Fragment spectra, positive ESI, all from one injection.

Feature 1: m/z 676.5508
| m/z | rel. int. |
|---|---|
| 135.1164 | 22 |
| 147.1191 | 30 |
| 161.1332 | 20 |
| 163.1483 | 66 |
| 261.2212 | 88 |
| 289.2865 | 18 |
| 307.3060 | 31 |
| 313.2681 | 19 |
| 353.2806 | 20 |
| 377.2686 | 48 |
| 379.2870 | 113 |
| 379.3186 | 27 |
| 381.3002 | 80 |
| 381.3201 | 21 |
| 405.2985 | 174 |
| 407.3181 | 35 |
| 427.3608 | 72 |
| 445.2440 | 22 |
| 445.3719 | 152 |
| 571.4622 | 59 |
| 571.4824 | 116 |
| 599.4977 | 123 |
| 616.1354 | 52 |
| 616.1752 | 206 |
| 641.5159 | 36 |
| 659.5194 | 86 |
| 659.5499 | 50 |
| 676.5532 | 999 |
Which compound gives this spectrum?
Best ion formula, uncertain: C41H74NO6+. A better scan would help confirm this. Elutes at 465 s.

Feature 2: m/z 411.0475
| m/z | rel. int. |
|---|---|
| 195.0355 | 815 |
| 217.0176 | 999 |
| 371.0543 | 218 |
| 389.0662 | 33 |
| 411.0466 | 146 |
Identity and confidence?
Ranked ion formulas (unconfirmed): C16H15N2O9S+, score 0.16. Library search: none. Elutes at 470 s.

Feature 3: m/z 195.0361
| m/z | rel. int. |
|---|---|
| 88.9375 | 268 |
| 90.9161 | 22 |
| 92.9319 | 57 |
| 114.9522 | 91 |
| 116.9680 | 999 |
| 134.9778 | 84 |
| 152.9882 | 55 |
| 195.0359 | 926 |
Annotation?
Likely inorganic or metal-containing ion. Confidence 0.80. Elutes at 473 s.

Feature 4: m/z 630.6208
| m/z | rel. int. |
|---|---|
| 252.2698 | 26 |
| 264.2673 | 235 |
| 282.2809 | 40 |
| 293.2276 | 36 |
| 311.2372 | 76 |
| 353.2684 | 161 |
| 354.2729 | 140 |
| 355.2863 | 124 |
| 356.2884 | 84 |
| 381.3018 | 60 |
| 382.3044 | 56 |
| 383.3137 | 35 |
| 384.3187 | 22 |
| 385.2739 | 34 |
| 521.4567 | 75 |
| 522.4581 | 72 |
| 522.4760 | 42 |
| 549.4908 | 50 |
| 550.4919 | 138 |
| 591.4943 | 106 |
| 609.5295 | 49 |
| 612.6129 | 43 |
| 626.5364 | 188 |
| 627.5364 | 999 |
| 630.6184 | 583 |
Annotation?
Composition C42H80NO2+; not identified further. A better scan would help confirm this. Much of the strong signal is not assigned to this ion. Elutes at 473 s.

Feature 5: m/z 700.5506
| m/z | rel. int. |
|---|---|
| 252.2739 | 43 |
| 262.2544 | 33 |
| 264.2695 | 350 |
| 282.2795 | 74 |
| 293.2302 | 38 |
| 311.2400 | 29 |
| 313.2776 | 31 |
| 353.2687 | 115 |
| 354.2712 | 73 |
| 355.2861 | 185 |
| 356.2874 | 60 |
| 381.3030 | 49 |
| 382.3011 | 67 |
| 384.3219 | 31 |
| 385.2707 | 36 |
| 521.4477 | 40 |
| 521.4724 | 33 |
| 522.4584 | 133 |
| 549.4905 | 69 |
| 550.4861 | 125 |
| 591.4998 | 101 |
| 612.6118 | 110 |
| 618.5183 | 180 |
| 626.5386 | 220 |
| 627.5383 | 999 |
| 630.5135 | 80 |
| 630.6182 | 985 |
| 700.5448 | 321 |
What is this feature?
Best ion formula, uncertain: C43H74NO6+. A better scan would help confirm this. Confidence 0.82. Elutes at 474 s.
Peak assignments: m/z 700.5448 C43H74NO6+ (precursor); m/z 627.5383 C41H71O4+ (C2H3NO2 lost); m/z 591.4998 C37H67O5+; m/z 550.4861 C34H64NO4+; m/z 355.2861 C21H39O4+; m/z 353.2687 C21H37O4+; m/z 282.2795 C18H36NO+; m/z 264.2695 C18H34N+

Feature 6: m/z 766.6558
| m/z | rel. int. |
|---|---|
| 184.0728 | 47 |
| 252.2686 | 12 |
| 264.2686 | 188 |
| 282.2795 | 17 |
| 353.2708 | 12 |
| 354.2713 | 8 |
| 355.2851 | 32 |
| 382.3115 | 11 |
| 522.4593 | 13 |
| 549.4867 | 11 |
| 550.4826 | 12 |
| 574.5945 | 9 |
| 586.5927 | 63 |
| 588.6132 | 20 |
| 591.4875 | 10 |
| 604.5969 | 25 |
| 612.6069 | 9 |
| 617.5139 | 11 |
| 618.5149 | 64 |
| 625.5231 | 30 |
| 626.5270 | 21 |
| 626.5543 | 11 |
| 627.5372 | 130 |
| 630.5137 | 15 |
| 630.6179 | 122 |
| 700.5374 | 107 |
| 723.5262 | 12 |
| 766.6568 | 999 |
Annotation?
Tentatively the lipid HexCer 40:1;O2 (C46H89NO8, [M+H-H2O]+). Confidence 0.61. Elutes at 474 s.
Peak assignments: m/z 766.6568 C46H88NO7+ (precursor); m/z 630.6179 C42H80NO2+; m/z 612.6069 C42H78NO+; m/z 604.5969 C44H76+•; m/z 586.5927 C40H76NO+; m/z 574.5945 C39H76NO+; m/z 550.4826 C34H64NO4+; m/z 549.4867 C35H65O4+; m/z 382.3115 C26H40NO+; m/z 355.2851 C21H39O4+; m/z 353.2708 C21H37O4+; m/z 282.2795 C18H36NO+; m/z 264.2686 C18H34N+; m/z 252.2686 C17H34N+; m/z 184.0728 C9H12O4+•

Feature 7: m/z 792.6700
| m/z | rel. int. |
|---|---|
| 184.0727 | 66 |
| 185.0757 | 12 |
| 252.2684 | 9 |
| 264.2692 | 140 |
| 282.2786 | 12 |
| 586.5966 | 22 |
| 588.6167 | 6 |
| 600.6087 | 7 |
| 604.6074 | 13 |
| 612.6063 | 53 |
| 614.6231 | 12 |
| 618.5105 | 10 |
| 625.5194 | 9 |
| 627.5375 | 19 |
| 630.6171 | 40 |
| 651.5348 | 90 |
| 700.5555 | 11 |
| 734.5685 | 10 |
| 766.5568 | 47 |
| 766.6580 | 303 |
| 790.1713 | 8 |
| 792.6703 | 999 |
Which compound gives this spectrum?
Tentatively the lipid HexCer 42:2;O2 (C48H91NO8, [M+H-H2O]+). A better scan would help confirm this. Confidence 0.64. Elutes at 474 s.
Peak assignments: m/z 792.6703 C48H90NO7+ (precursor); m/z 766.6580 C46H88NO7+ (C2H2 lost); m/z 630.6171 C42H80NO2+; m/z 614.6231 C42H80NO+; m/z 264.2692 C18H34N+; m/z 184.0727 C9H12O4+•

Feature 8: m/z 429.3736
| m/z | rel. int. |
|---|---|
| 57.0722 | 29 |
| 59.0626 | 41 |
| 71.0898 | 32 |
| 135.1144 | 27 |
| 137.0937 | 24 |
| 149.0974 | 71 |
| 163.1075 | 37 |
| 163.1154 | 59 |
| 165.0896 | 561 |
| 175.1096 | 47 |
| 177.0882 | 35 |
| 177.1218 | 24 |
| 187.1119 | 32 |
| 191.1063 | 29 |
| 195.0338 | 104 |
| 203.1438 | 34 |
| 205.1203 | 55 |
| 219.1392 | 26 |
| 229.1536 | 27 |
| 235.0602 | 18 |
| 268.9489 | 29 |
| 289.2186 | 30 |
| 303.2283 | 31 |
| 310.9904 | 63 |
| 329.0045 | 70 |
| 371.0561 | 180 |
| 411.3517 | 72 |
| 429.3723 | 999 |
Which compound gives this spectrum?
Composition C29H49O2+; not identified further. A better scan would help confirm this. Elutes at 475 s.

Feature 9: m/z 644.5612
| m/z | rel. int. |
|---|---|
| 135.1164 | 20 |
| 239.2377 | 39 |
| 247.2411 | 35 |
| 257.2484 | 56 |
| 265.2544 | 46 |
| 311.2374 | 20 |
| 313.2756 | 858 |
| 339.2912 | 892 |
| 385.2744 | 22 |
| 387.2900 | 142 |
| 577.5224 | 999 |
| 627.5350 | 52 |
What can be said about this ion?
Best ion formula, uncertain: C41H74NO4+. Confidence 0.73. Elutes at 476 s.
Peak assignments: m/z 627.5350 C41H71O4+ (NH3 lost); m/z 387.2900 C25H39O3+; m/z 339.2912 C21H39O3+; m/z 313.2756 C19H37O3+; m/z 257.2484 C16H33O2+

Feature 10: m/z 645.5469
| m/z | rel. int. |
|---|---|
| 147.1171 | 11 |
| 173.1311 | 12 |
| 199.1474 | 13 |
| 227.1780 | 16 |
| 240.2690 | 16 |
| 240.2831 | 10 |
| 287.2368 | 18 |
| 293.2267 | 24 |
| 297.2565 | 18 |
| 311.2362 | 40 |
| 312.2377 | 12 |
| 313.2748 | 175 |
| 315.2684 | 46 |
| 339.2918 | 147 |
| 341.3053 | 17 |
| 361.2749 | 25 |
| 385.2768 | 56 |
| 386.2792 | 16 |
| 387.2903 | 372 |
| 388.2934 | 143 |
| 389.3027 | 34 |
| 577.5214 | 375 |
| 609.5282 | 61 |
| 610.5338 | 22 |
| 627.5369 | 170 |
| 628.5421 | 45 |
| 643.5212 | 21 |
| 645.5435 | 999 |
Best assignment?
Ion C41H73O5+, likely [M+H]+ of C41H72O5; structure open. Confidence 0.91. Elutes at 477 s.
Peak assignments: m/z 645.5435 C41H73O5+ (precursor); m/z 627.5369 C41H71O4+ (H2O lost); m/z 577.5214 C37H69O4+ (C4H4O lost); m/z 387.2903 C25H39O3+; m/z 361.2749 C23H37O3+; m/z 341.3053 C21H41O3+; m/z 315.2684 C22H35O+; m/z 313.2748 C19H37O3+; m/z 311.2362 C22H31O+; m/z 297.2565 C22H33+; m/z 293.2267 C22H29+; m/z 287.2368 C20H31O+

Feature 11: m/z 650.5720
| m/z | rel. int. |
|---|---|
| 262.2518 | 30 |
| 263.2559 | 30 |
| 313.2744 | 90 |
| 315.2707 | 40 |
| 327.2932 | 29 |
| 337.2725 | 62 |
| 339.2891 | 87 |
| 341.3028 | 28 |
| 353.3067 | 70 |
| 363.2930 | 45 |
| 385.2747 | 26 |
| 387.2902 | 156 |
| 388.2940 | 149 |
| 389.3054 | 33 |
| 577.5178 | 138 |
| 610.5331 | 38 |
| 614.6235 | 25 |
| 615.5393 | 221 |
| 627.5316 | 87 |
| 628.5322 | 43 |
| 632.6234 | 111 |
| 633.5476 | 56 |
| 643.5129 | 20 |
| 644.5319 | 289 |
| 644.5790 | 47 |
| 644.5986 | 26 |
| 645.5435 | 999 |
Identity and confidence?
Composition C40H76NO5+; not identified further. Much of the strong signal is not assigned to this ion. Elutes at 477 s.

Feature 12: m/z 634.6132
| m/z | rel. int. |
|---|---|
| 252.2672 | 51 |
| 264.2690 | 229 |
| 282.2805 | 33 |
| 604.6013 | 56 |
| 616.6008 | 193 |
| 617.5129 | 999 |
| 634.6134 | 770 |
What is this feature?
Best ion formula, uncertain: C41H80NO3+. Elutes at 478 s.

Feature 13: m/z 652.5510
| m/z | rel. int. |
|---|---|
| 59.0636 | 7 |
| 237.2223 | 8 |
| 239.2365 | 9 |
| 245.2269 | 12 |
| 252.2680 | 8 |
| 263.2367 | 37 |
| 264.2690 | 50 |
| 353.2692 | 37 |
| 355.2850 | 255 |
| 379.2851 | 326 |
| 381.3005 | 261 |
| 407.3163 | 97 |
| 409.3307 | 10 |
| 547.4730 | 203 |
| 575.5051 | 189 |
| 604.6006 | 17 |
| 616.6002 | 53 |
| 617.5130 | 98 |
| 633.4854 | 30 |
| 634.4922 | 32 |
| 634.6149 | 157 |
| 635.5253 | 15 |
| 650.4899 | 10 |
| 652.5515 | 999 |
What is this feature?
Best ion formula, uncertain: C39H74NO6+. Elutes at 478 s.
Peak assignments: m/z 652.5515 C39H74NO6+ (precursor); m/z 635.5253 C39H71O6+ (NH3 lost); m/z 617.5130 C39H69O5+ (H2O + NH3 lost); m/z 575.5051 C37H67O4+ (C2H7NO2 lost); m/z 547.4730 C35H63O4+; m/z 407.3163 C25H43O4+; m/z 381.3005 C23H41O4+; m/z 379.2851 C23H39O4+; m/z 355.2850 C21H39O4+; m/z 353.2692 C21H37O4+; m/z 264.2690 C18H34N+; m/z 263.2367 C18H31O+

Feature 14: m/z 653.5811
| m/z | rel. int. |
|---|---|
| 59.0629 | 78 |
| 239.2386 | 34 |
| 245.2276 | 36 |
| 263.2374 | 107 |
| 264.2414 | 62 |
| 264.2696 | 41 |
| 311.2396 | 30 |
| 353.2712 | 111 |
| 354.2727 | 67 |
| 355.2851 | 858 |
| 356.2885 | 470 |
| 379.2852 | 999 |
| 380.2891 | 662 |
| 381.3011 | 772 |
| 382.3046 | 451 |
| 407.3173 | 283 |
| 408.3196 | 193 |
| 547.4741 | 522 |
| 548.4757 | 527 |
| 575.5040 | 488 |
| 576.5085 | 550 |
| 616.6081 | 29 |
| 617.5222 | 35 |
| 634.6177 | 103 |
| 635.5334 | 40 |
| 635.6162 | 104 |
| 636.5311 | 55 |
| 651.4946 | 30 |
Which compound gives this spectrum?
Best ion formula, uncertain: C39H77N2O5+. This ion alone may not settle the call. Elutes at 479 s.

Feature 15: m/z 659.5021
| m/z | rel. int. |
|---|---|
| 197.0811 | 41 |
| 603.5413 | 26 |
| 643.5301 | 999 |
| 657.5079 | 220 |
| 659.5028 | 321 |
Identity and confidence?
Composition C39H72KO5+; not identified further. This ion alone may not settle the call. Much of the strong signal is not assigned to this ion. Elutes at 483 s.

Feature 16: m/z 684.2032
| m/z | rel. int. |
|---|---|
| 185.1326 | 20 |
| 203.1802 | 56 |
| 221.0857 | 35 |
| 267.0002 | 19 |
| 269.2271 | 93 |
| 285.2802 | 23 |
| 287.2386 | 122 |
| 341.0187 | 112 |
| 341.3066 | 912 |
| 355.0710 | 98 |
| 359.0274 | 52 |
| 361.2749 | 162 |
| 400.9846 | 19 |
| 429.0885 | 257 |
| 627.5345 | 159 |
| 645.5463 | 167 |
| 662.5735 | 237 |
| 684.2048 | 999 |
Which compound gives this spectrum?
Likely siloxane background ion. A better scan would help confirm this. Confidence 0.93. Elutes at 484 s.

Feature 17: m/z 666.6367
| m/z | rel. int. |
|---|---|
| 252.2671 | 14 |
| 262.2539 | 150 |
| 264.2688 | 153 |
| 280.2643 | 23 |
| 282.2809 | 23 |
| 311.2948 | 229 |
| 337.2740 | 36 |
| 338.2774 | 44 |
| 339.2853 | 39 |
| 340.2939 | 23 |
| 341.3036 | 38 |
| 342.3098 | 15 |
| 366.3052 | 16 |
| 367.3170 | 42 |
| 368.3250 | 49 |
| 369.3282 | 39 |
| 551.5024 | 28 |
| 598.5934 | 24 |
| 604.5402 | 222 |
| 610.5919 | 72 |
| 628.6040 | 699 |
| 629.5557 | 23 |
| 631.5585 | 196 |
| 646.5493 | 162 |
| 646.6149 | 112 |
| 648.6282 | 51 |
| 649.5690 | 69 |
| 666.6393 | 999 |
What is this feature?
Best ion formula, uncertain: C42H84NO4+. A better scan would help confirm this. Elutes at 486 s.

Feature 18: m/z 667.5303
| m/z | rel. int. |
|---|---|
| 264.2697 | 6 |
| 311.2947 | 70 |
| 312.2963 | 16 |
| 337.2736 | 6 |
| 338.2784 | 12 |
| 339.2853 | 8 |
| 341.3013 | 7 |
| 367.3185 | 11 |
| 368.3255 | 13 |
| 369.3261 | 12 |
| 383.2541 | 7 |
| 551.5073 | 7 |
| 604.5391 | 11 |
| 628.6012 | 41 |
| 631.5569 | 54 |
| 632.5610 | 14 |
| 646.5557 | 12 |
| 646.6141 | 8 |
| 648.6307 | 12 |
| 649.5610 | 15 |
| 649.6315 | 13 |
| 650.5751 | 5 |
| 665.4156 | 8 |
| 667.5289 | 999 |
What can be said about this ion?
Best ion formula, uncertain: C43H71O5+. A better scan would help confirm this. Elutes at 486 s.

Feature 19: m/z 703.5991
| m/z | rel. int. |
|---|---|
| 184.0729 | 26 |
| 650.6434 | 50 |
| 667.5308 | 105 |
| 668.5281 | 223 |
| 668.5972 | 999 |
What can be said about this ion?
Composition C43H79N2O5+; not identified further. This ion alone may not settle the call. Much of the strong signal is not assigned to this ion. Elutes at 487 s.

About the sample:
Source: Rattus norvegicus
Preparation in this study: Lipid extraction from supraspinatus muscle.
Sample metadata: time: 30 days after surgery; setting: left shoulder; health: rotator cuff tear; material: supraspinatus muscle
Study: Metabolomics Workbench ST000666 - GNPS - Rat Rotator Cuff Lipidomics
